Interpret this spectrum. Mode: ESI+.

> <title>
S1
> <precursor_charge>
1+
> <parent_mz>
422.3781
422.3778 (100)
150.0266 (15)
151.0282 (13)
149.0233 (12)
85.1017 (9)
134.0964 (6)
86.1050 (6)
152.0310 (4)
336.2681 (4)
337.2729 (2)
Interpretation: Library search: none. No formula scored well. Fragments with one fitting formula: 134.0964 C9H12N+, 85.1017 C6H13+. Retention time: 8.4 min.

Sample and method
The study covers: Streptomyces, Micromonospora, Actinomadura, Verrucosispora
MS platform: Q Exactive
Study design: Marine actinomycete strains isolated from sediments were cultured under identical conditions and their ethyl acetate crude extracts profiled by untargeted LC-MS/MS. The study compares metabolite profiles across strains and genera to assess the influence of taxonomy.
This injection: method: Q Exactive, C18, positive mode; material: bacterial culture crude extract; strain: PTE-032; time: 7 days; medium: medium A1; extract: ethyl acetate
Study: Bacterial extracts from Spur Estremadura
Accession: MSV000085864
